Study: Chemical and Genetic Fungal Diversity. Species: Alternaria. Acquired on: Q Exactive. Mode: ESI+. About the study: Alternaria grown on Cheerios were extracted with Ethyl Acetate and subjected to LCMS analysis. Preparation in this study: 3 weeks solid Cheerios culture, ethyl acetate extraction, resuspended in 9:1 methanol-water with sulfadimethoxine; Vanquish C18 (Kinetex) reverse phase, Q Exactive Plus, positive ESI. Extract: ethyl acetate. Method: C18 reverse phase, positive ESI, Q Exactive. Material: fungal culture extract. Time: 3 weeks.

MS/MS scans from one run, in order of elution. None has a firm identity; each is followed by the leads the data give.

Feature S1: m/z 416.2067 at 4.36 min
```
58.0654, 45 [C3H8N+]
134.0965, 7 [C9H12N+]
136.0758, 13 [C8H10NO+]
143.0815, 5
171.1491, 10
189.1025, 6
199.1442, 7
217.0977, 6
238.1550, 9
256.1812, 8
302.1498, 6
311.1642, 12 [C20H23O3+]
312.1704, 21
313.1737, 5
354.2062, 100 [C22H28NO3+ loss of CH2O3]
355.2098, 15
398.1945, 21
416.2039, 47 [C23H30NO6+ precursor]
```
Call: Ion formula probably C23H30NO6+. Estimated probability 0.60.

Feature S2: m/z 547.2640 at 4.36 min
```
130.0652, 20 [C9H8N+]
133.1012, 14 [C10H13+]
138.0914, 26 [C8H12NO+]
144.0808, 15 [C10H10N+]
147.1169, 23 [C11H15+]
184.0760, 24 [C12H10NO+]
217.1223, 24 [C14H17O2+]
233.1173, 15 [C14H17O3+]
272.1031, 19
295.1288, 18 [C14H19N2O5+]
312.1594, 21 [C19H22NO3+]
313.1377, 16
354.2065, 32 [C22H28NO3+]
372.2179, 18 [C22H30NO4+]
400.1886, 20 [C23H28O6+•]
418.2012, 100 [C26H28NO4+]
487.1946, 28
529.2550, 24 [C28H37N2O8+ loss of H2O]
```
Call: Ion formula probably C28H39N2O9+. A better scan would help confirm this. Estimated probability 0.58.

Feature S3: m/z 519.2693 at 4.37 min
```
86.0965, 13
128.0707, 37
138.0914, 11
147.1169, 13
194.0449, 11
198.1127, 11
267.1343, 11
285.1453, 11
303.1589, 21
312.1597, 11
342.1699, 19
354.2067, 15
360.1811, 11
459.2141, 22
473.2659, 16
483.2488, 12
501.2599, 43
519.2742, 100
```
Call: Precursor loses H2O to 501.2599, 2 H2O to 483.2488. Tentative formulas, best first: C27H39N2O8+ (96% of fragment height). If right, neutral C27H38N2O8, [M+H]+. Assuming C27H39N2O8+: peaks explained: 501.2599 C27H37N2O7+, 483.2488 C27H35N2O6+, 473.2659 C26H37N2O6+, 459.2141 C24H31N2O7+, 360.1811 C20H26NO5+, 354.2067 C22H28NO3+, 342.1699 C20H24NO4+, 312.1597 C19H22NO3+, 303.1589 C18H23O4+, 285.1453 C13H21N2O5+, 267.1343 C13H19N2O4+, 198.1127 C10H16NO3+, 194.0449 C9H8NO4+, 147.1169 C11H15+, 138.0914 C8H12NO+, 128.0707 C6H10NO2+, 86.0965 C5H12N+.

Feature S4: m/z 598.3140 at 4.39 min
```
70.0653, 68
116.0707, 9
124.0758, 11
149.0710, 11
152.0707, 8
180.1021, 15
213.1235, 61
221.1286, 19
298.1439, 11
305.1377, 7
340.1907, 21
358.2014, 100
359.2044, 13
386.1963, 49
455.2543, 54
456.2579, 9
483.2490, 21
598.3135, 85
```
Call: By mass alone: 152.0707 C8H10NO2+, 124.0758 C7H10NO+, 116.0707 C5H10NO2+, 70.0653 C4H8N+. Commonly read as 70.0653 (proline immonium), though other structures fit. Tentative formulas, best first: C32H44N3O8+ (94% of fragment height); C29H48N3O8S+ (97% of fragment height).

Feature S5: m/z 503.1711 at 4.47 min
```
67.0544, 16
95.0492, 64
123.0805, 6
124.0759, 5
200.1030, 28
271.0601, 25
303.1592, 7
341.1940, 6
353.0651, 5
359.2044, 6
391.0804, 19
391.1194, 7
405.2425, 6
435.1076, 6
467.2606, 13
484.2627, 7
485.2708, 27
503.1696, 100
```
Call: By mass alone: 124.0759 C7H10NO+, 123.0805 C8H11O+, 95.0492 C6H7O+, 67.0544 C5H7+.

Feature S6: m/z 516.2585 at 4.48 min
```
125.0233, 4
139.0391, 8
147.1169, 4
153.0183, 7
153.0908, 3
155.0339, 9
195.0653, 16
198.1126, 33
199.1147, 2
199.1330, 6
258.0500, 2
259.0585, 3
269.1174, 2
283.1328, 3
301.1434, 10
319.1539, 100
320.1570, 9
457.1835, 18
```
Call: By mass alone: 155.0339 C7H7O4+, 139.0391 C7H7O3+.

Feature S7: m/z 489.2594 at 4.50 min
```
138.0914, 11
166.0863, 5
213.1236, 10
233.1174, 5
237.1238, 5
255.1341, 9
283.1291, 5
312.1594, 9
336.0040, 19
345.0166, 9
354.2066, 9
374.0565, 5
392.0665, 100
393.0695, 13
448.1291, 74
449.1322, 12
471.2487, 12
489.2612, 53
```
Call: Precursor loses H2O to 471.2487. By mass alone: 138.0914 C8H12NO+.

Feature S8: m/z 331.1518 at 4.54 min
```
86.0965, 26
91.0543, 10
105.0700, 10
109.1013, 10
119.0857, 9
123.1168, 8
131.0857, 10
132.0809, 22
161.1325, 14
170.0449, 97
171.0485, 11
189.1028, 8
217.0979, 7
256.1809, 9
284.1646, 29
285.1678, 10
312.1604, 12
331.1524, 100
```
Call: By mass alone: 170.0449 C7H8NO4+, 161.1325 C12H17+, 132.0809 C9H10N+, 131.0857 C10H11+, 123.1168 C9H15+, 119.0857 C9H11+, 109.1013 C8H13+, 105.0700 C8H9+, 91.0543 C7H7+, 86.0965 C5H12N+. Commonly read as 86.0965 (leucine or isoleucine immonium), though other structures fit.
